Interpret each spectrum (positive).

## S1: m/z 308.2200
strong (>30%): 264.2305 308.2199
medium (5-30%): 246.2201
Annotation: Ion formula probably C18H30NO3+. This ion alone may not settle the call. Retention 206 s.
Peak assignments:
  m/z 246.2201 C17H28N+ (loss of CH2O3)
  m/z 264.2305 C17H30NO+ (loss of CO2)
  m/z 308.2199 precursor

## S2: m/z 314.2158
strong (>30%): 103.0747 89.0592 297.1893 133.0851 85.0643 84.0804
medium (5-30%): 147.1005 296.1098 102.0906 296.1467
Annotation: Losses from the precursor: NH3 to 297.1893. Fragments with one fitting formula: 103.0747 C5H11O2+, 102.0906 C5H12NO+, 89.0592 C4H9O2+, 85.0643 C5H9O+, 84.0804 C5H10N+. Commonly read as 89.0592 (polyethylene glycol unit), 84.0804 (lysine or pipecolate immonium), though other structures fit. Retention 206 s.

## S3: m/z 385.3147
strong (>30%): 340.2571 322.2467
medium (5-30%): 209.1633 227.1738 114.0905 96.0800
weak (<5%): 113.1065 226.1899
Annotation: Losses from the precursor: C2H7N to 340.2571. Ranked ion formulas (unconfirmed): C20H41N4O3+ 0.82. Top candidate: [M+H]+ of C20H40N4O3. Assuming C20H41N4O3+: fragment formulas: 340.2571 C18H34N3O3+, 322.2467 C18H32N3O2+, 227.1738 C12H23N2O2+, 209.1633 C12H21N2O+, 114.0905 C6H12NO+, 113.1065 C6H13N2+, 96.0800 C6H10N+. Retention 208 s.

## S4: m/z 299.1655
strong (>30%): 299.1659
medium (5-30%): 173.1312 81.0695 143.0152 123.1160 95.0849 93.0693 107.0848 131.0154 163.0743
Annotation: Ion formula probably C16H27O3S+. Retention 209 s.
Peak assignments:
  m/z 81.0695 C6H9+
  m/z 93.0693 C7H9+
  m/z 95.0849 C7H11+
  m/z 107.0848 C8H11+
  m/z 123.1160 C9H15+
  m/z 131.0154 C5H7O2S+
  m/z 143.0152 C6H7O2S+
  m/z 163.0743 C10H11O2+
  m/z 173.1312 C13H17+
  m/z 299.1659 precursor

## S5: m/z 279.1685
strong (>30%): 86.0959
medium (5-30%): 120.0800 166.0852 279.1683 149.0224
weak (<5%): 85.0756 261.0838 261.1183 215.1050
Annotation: Tentatively H-Leu-Phe-OH, CC(C)CC(N)C(=O)NC(Cc1ccccc1)C(=O)O or a related isomer (C15H22N2O3, [M+H]+). Class: Carboxylic acids and derivatives. Retention 210 s.
Possible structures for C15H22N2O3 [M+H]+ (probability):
  26% H-Leu-Phe-OH, CC(C)CC(N)C(=O)NC(Cc1ccccc1)C(=O)O
  7% H-Ile-Phe, CCC(C)C(N)C(=O)NC(Cc1ccccc1)C(=O)O
  67% something else
Peak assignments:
  m/z 86.0959 C5H12N+
  m/z 120.0800 C8H10N+
  m/z 149.0224 C8H5O3+
  m/z 166.0852 C9H12NO2+
  m/z 279.1683 precursor

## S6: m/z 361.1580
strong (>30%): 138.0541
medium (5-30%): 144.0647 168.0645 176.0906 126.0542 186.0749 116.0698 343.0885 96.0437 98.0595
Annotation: Ion formula probably C15H25N2O8+. Retention 211 s.
Possible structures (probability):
  9% COC(=O)C(C)NC(=O)C(C)OC1C(O)C2COC(O2)C1NC(C)=O as [M+H]+ (in silico)
  4% COC(=O)C(C)NC(=O)C(C)OC1C(O)C(CO)OC(O)C1NC(C)=O as [M+H-H2O]+ (in silico)
  87% something else
Peak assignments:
  m/z 96.0437 C5H6NO+
  m/z 98.0595 C5H8NO+
  m/z 116.0698 C5H10NO2+
  m/z 126.0542 C6H8NO2+
  m/z 138.0541 C7H8NO2+
  m/z 144.0647 C6H10NO3+
  m/z 168.0645 C8H10NO3+
  m/z 176.0906 C7H14NO4+
  m/z 186.0749 C8H12NO4+

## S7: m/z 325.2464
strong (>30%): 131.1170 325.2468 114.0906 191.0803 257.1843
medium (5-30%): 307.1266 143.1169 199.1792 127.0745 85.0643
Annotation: Likely formula C18H32N2O3 ([M+H]+, ion C18H33N2O3+). Retention 212 s.
Peak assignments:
  m/z 85.0643 C5H9O+
  m/z 114.0906 C6H12NO+
  m/z 127.0745 C7H11O2+
  m/z 131.1170 C6H15N2O+
  m/z 143.1169 C7H15N2O+
  m/z 199.1792 C11H23N2O+
  m/z 257.1843 C13H25N2O3+ (loss of C5H8)
  m/z 325.2468 precursor

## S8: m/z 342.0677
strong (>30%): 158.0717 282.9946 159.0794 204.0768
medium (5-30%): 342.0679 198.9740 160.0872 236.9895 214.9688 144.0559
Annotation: Ion formula probably C15H21BrNO3+. Retention 212 s.
Peak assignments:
  m/z 158.0717 C11H10O+•
  m/z 159.0794 C11H11O+
  m/z 160.0872 C11H12O+•
  m/z 198.9740 C8H8BrO+
  m/z 204.0768 C12H12O3+•
  m/z 214.9688 C8H8BrO2+
  m/z 236.9895 C11H10BrO+
  m/z 282.9946 C12H12BrO3+ (loss of C3H9N)
  m/z 342.0679 precursor

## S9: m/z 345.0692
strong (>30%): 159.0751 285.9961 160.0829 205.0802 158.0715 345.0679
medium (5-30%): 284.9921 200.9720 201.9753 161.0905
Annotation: Losses from the precursor: C3H9N to 285.9961. Fragments with one fitting formula: 159.0751 C6H11N2O3+. Retention 212 s.

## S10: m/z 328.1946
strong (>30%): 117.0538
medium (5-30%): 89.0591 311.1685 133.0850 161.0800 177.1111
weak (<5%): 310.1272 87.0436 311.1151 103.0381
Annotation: Tentatively COC(=O)COCCOCCOCCOCCOCCO or a related isomer (C13H26O8, [M+NH4]+). Retention 213 s.
Possible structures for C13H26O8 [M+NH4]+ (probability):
  24% COC(=O)COCCOCCOCCOCCOCCO
  76% something else
Peak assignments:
  m/z 89.0591 C4H9O2+
  m/z 117.0538 C5H9O3+
  m/z 133.0850 C6H13O3+
  m/z 161.0800 C7H13O4+
  m/z 177.1111 C8H17O4+
  m/z 311.1685 C13H27O8+ (loss of NH3)

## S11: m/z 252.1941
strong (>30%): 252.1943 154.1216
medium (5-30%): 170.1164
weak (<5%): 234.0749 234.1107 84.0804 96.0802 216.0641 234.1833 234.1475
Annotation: Ion formula probably C15H26NO2+. Retention 214 s.
Peak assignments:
  m/z 84.0804 C5H10N+
  m/z 96.0802 C6H10N+
  m/z 154.1216 C9H16NO+ (loss of C6H10O)
  m/z 170.1164 C9H16NO2+ (loss of C6H10)
  m/z 234.1833 C15H24NO+ (loss of H2O)
  m/z 252.1943 precursor

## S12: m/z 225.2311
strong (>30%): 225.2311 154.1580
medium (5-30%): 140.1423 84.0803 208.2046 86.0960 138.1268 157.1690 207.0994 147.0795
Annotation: Likely formula C14H28N2 ([M+H]+, ion C14H29N2+). Retention 215 s.
Peak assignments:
  m/z 84.0803 C5H10N+
  m/z 86.0960 C5H12N+
  m/z 138.1268 C9H16N+ (loss of C5H13N)
  m/z 140.1423 C9H18N+ (loss of C5H11N)
  m/z 154.1580 C10H20N+ (loss of C4H9N)
  m/z 157.1690 C9H21N2+ (loss of C5H8)
  m/z 208.2046 C14H26N+ (loss of NH3)
  m/z 225.2311 precursor

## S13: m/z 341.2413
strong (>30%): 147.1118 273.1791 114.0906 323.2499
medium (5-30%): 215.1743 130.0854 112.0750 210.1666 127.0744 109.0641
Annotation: Ion formula probably C18H33N2O4+. Retention 216 s.
Peak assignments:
  m/z 109.0641 C7H9O+
  m/z 112.0750 C6H10NO+
  m/z 114.0906 C6H12NO+
  m/z 127.0744 C7H11O2+
  m/z 130.0854 C6H12NO2+
  m/z 147.1118 C6H15N2O2+
  m/z 215.1743 C11H23N2O2+
  m/z 273.1791 C13H25N2O4+ (loss of C5H8)

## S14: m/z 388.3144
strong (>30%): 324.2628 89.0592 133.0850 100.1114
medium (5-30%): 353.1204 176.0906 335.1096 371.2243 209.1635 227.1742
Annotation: Likely formula C20H41N3O4 ([M+H]+, ion C20H42N3O4+). A better scan would help confirm this. Retention 218 s.
Peak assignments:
  m/z 100.1114 C6H14N+
  m/z 176.0906 C7H14NO4+
  m/z 209.1635 C12H21N2O+
  m/z 227.1742 C12H23N2O2+
  m/z 324.2628 C18H34N3O2+ (loss of C2H8O2)

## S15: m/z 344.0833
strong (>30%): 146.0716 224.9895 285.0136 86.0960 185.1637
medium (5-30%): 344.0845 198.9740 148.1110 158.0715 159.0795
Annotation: Fragments with one fitting formula: 86.0960 C5H12N+. Commonly read as 86.0960 (leucine or isoleucine immonium), though other structures fit. Retention 218 s.

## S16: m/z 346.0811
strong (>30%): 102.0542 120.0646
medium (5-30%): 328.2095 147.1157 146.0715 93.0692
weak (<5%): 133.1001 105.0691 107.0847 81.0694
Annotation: Fragments with one fitting formula: 120.0646 C4H10NO3+, 102.0542 C4H8NO2+, 93.0692 C7H9+. Retention 218 s.

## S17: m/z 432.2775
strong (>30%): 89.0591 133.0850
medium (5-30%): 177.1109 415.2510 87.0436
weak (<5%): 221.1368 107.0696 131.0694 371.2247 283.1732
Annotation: Likely Nonaethylene glycol, OCCOCCOCCOCCOCCOCCOCCOCCOCCO (C18H38O10, [M+NH4]+). Class: Organooxygen compounds. Retention 219 s.
Possible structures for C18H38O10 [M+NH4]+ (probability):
  88% Nonaethylene glycol, OCCOCCOCCOCCOCCOCCOCCOCCOCCO
  12% something else
Peak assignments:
  m/z 87.0436 C4H7O2+
  m/z 89.0591 C4H9O2+
  m/z 133.0850 C6H13O3+
  m/z 177.1109 C8H17O4+
  m/z 415.2510 C18H39O10+ (loss of NH3)

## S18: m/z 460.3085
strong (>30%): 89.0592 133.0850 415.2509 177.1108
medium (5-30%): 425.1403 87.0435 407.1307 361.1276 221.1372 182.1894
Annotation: Tentatively PEG-10EO, CCOCCOCCOCCOCCOCCOCCOCCOCCOCCO (C20H42O10, [M+NH4]+). Class: Organooxygen compounds. Retention 220 s.
Possible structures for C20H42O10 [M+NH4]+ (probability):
  52% PEG-10EO, CCOCCOCCOCCOCCOCCOCCOCCOCCOCCO
  48% something else
Peak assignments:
  m/z 87.0435 C4H7O2+
  m/z 89.0592 C4H9O2+
  m/z 133.0850 C6H13O3+
  m/z 177.1108 C8H17O4+
  m/z 182.1894 C12H24N+
  m/z 221.1372 C10H21O5+
  m/z 415.2509 C18H39O10+ (loss of C2H7N)

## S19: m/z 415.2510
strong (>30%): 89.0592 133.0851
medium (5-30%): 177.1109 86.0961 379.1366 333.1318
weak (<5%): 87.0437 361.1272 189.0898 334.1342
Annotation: Likely Nonaethylene glycol, OCCOCCOCCOCCOCCOCCOCCOCCOCCO (C18H38O10, [M+H]+). Class: Organooxygen compounds. Retention 220 s.
Possible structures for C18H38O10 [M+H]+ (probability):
  86% Nonaethylene glycol, OCCOCCOCCOCCOCCOCCOCCOCCOCCO
  14% something else
Peak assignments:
  m/z 87.0437 C4H7O2+
  m/z 89.0592 C4H9O2+
  m/z 133.0851 C6H13O3+
  m/z 177.1109 C8H17O4+
  m/z 189.0898 C12H13O2+

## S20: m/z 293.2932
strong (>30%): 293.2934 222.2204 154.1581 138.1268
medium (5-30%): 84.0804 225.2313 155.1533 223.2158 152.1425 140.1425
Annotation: Ion formula probably C19H37N2+. Retention 220 s.
Peak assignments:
  m/z 84.0804 C5H10N+
  m/z 138.1268 C9H16N+
  m/z 140.1425 C9H18N+
  m/z 152.1425 C10H18N+
  m/z 154.1581 C10H20N+
  m/z 155.1533 C9H19N2+
  m/z 222.2204 C15H28N+ (loss of C4H9N)
  m/z 223.2158 C14H27N2+ (loss of C5H10)
  m/z 225.2313 C14H29N2+ (loss of C5H8)
  m/z 293.2934 precursor

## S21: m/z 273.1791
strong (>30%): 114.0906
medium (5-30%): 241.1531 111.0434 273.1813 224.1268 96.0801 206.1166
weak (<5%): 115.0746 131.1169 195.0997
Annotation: Likely formula C13H24N2O4 ([M+H]+, ion C13H25N2O4+). Class: Fatty Acyls. Retention 220 s.
Possible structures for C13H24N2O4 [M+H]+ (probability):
  7% NC(=O)CCCCCNC(=O)CCCCCC(=O)O (in silico)
  5% COC(=O)CCCCC(=O)NCCCCCC(N)=O (in silico)
  88% something else
Peak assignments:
  m/z 96.0801 C6H10N+
  m/z 111.0434 C6H7O2+
  m/z 114.0906 C6H12NO+
  m/z 115.0746 C6H11O2+
  m/z 131.1169 C6H15N2O+
  m/z 206.1166 C12H16NO2+ (loss of CH9NO2)
  m/z 224.1268 C12H18NO3+ (loss of CH7NO)
  m/z 241.1531 C12H21N2O3+ (loss of CH4O)
  m/z 273.1813 precursor

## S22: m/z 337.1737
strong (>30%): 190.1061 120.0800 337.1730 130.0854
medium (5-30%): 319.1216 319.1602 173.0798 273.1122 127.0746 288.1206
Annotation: Tentatively COC(=O)CCCC(NC(=O)C(N)Cc1ccccc1)C(=O)OC or a related isomer (C17H24N2O5, [M+H]+). Class: Carboxylic acids and derivatives. Retention 221 s.
Possible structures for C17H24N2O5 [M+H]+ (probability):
  10% COC(=O)CCCC(NC(=O)C(N)Cc1ccccc1)C(=O)OC
  90% something else
Peak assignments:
  m/z 120.0800 C8H10N+
  m/z 127.0746 C7H11O2+
  m/z 130.0854 C6H12NO2+
  m/z 173.0798 C8H13O4+
  m/z 190.1061 C8H16NO4+
  m/z 288.1206 C16H18NO4+ (loss of CH7NO)
  m/z 337.1730 precursor

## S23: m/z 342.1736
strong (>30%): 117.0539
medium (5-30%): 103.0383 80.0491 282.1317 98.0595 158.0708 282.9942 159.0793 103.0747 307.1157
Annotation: Ion formula probably C13H28NO9+. Retention 222 s.
Possible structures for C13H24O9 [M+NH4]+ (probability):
  27% COC(=O)COCCOCCOCCOCCOCC(=O)O
  73% something else
Peak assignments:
  m/z 103.0383 C4H7O3+
  m/z 103.0747 C5H11O2+
  m/z 117.0539 C5H9O3+
  m/z 158.0708 C11H10O+•
  m/z 159.0793 C11H11O+

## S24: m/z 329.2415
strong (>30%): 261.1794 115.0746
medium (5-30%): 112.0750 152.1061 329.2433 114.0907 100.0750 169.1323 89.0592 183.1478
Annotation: Ion formula probably C17H33N2O4+. Retention 223 s.
Peak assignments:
  m/z 100.0750 C5H10NO+
  m/z 112.0750 C6H10NO+
  m/z 114.0907 C6H12NO+
  m/z 115.0746 C6H11O2+
  m/z 152.1061 C9H14NO+
  m/z 169.1323 C9H17N2O+
  m/z 183.1478 C10H19N2O+
  m/z 261.1794 C12H25N2O4+ (loss of C5H8)
  m/z 329.2433 precursor

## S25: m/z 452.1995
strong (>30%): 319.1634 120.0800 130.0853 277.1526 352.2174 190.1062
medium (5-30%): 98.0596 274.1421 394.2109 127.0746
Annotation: Ranked ion formulas (unconfirmed): C21H30N3O8+ 0.66. Top candidate: [M+H]+ of C21H29N3O8. Assuming C21H30N3O8+: assigned ions: 319.1634 C17H23N2O4+, 277.1526 C15H21N2O3+, 274.1421 C16H20NO3+, 190.1062 C8H16NO4+, 130.0853 C6H12NO2+, 127.0746 C7H11O2+, 120.0800 C8H10N+, 98.0596 C5H8NO+. Retention 223 s.

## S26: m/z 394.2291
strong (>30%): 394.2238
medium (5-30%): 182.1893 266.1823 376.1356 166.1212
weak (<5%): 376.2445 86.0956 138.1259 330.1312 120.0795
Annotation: Fragments with one fitting formula: 166.1212 C10H16NO+, 86.0956 C5H12N+. Commonly read as 86.0956 (leucine or isoleucine immonium), though other structures fit. Retention 226 s.

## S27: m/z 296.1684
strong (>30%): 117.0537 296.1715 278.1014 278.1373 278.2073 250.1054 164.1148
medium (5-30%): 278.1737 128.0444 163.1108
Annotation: Fragments with one fitting formula: 163.1108 C11H15O+, 117.0537 C5H9O3+. Retention 226 s.

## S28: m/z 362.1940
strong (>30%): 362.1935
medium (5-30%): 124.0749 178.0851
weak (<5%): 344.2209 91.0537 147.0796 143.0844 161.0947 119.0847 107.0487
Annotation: Ion formula probably C20H28NO5+. Retention 228 s.
Peak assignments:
  m/z 91.0537 C7H7+
  m/z 107.0487 C7H7O+
  m/z 119.0847 C9H11+
  m/z 124.0749 C7H10NO+
  m/z 143.0844 C11H11+
  m/z 147.0796 C10H11O+
  m/z 161.0947 C11H13O+
  m/z 178.0851 C10H12NO2+
  m/z 362.1935 precursor

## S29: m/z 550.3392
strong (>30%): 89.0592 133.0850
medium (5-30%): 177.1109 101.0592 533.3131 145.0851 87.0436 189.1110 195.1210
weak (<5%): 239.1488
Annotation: Tentatively OCCOCCOCCOCC(COCCOCCO)(COCCOCCO)COCCOCCO or a related isomer (C23H48O13, [M+NH4]+). Retention 230 s.
Peak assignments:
  m/z 87.0436 C4H7O2+
  m/z 89.0592 C4H9O2+
  m/z 101.0592 C5H9O2+
  m/z 133.0850 C6H13O3+
  m/z 145.0851 C7H13O3+
  m/z 177.1109 C8H17O4+
  m/z 189.1110 C9H17O4+
  m/z 195.1210 C8H19O5+
  m/z 533.3131 C23H49O13+ (loss of NH3)

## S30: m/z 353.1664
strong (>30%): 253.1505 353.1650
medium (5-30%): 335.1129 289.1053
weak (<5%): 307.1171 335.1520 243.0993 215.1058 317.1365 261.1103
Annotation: Ion formula probably C15H26N2NaO6+. Retention 230 s.
Peak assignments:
  m/z 215.1058 C14H15O2+
  m/z 253.1505 C11H22N2NaO3+
  m/z 261.1103 C15H17O4+ (loss of H9N2NaO2)
  m/z 353.1650 precursor

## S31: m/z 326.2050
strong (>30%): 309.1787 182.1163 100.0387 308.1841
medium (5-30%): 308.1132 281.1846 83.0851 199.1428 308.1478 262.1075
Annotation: Losses from the precursor: NH3 to 309.1787, CH3NO to 281.1846. Ranked ion formulas (unconfirmed): C16H28N3O4+ 0.94. Top candidate: [M+H]+ of C16H27N3O4. Assuming C16H28N3O4+: main product ions: 309.1787 C16H25N2O4+, 281.1846 C15H25N2O3+, 199.1428 C10H19N2O2+, 182.1163 C10H16NO2+, 100.0387 C4H6NO2+, 83.0851 C6H11+. Retention 231 s.

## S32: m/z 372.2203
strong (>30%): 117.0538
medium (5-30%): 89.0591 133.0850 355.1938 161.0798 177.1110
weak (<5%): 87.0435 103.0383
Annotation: Likely COC(=O)COCCOCCOCCOCCOCCOCCO (C15H30O9, [M+NH4]+). Class: Carboxylic acids and derivatives. Retention 231 s.
Possible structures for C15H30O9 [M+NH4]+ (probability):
  73% COC(=O)COCCOCCOCCOCCOCCOCCO
  5% O=C(O)CCOCCOCCOCCOCCOCCOCCO
  22% something else
Peak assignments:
  m/z 89.0591 C4H9O2+
  m/z 117.0538 C5H9O3+
  m/z 133.0850 C6H13O3+
  m/z 161.0798 C7H13O4+
  m/z 177.1110 C8H17O4+
  m/z 355.1938 C15H31O9+ (loss of NH3)

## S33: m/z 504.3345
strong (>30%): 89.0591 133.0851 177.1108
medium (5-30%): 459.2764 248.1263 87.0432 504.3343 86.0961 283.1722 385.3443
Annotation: Tentatively CCOCCOCCOCCOCCOCCOCCOCCOCCOCCOCCO (C22H46O11, [M+NH4]+). Class: Organooxygen compounds. Retention 233 s.
Possible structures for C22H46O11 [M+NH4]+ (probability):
  62% CCOCCOCCOCCOCCOCCOCCOCCOCCOCCOCCO
  3% OCCOCCOCCOCCOCCCCOCCOCCOCCOCCOCCO
  35% something else
Peak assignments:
  m/z 87.0432 C4H7O2+
  m/z 89.0591 C4H9O2+
  m/z 133.0851 C6H13O3+
  m/z 177.1108 C8H17O4+
  m/z 248.1263 C14H18NO3+
  m/z 459.2764 C20H43O11+ (loss of C2H7N)
  m/z 504.3343 precursor

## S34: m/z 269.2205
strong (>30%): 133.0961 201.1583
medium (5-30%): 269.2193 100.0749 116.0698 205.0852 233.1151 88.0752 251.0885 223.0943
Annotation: Losses from the precursor: C5H8 to 201.1583. Fragments with one fitting formula: 133.0961 C5H13N2O2+, 116.0698 C5H10NO2+, 100.0749 C5H10NO+, 88.0752 C4H10NO+. Ranked ion formulas (unconfirmed): C15H29N2O2+ 0.33. Retention 234 s.

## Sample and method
Source given for the study: environmental samples
Acquired on: Q Exactive
Setting: BEAST 2018 mesocosm experiment
Bloom: 3
Material: seawater dissolved organic matter
Extract: PPL solid-phase extraction
Study: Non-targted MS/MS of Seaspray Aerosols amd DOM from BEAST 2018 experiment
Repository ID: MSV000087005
